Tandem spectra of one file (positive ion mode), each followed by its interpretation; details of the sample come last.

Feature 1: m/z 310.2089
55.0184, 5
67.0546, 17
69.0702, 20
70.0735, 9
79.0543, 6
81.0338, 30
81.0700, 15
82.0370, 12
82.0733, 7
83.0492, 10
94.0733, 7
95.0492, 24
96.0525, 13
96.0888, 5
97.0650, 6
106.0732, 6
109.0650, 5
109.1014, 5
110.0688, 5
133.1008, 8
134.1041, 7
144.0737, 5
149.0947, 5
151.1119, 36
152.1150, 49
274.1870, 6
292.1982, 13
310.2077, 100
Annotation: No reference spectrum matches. No formula scored well. Mass differences fit H2O to 292.1982, 2 H2O to 274.1870. Small ions: 109.1014 C8H13+, 109.0650 C7H9O+, 97.0650 C6H9O+, 95.0492 C6H7O+, 83.0492 C5H7O+, 81.0700 C6H9+, 81.0338 C5H5O+, 79.0543 C6H7+, 69.0702 C5H9+, 67.0546 C5H7+, 55.0184 C3H3O+. Observed at 4.9 min.

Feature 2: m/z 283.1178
69.0338, 5 "C4H5O+"
81.0337, 4 "C5H5O+"
81.0703, 4 "C6H9+"
91.0544, 4 "C7H7+"
93.0701, 6 "C7H9+"
119.0492, 100 "C8H7O+"
129.0698, 6 "C10H9+"
131.0856, 4 "C10H11+"
137.0597, 4
143.0853, 6 "C11H11+"
145.1009, 4 "C11H13+"
155.0856, 5 "C12H11+"
157.1014, 7 "C12H13+"
169.1015, 6 "C13H13+"
171.1169, 6 "C13H15+"
181.1009, 7
183.1170, 4
185.0961, 6 "C13H13O+ (loss of CH6O5)"
185.1321, 5
195.1162, 7
199.1121, 11
199.1483, 9
209.1327, 7
213.1274, 7
227.1429, 4
239.1796, 6
255.2102, 4
265.1950, 15
Annotation: Likely formula C14H18O6 ([M+H]+, ion C14H19O6+). (p = 0.72). Observed at 4.8 min.

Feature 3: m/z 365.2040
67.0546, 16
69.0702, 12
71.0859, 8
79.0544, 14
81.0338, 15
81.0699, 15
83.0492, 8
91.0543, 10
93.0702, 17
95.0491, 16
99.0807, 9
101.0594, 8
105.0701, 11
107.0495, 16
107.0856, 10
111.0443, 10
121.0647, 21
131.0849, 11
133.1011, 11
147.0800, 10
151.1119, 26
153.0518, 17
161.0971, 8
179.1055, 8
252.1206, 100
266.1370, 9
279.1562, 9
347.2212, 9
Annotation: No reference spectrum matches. No formula scored well. Small ions: 151.1119 C10H15O+, 133.1011 C10H13+, 121.0647 C8H9O+, 111.0443 C6H7O2+, 107.0856 C8H11+, 107.0495 C7H7O+, 105.0701 C8H9+, 101.0594 C5H9O2+, 99.0807 C6H11O+, 95.0491 C6H7O+, 93.0702 C7H9+, 91.0543 C7H7+, 83.0492 C5H7O+, 81.0699 C6H9+, 81.0338 C5H5O+, 79.0544 C6H7+, 71.0859 C5H11+, 69.0702 C5H9+, 67.0546 C5H7+. Observed at 5.0 min.

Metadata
Source given for the study: environmental samples
MS platform: Q Exactive
Preparation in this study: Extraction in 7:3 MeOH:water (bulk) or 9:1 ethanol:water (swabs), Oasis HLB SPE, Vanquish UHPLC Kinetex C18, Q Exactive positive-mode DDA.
Study design: Environmental samples from many habitats (soil, sediment, water, plants, animals) contributed to the Earth Microbiome Project were profiled by untargeted LC-MS/MS. The design is a cross-habitat survey without a single intervention; blanks and QC mixes are included.
Sample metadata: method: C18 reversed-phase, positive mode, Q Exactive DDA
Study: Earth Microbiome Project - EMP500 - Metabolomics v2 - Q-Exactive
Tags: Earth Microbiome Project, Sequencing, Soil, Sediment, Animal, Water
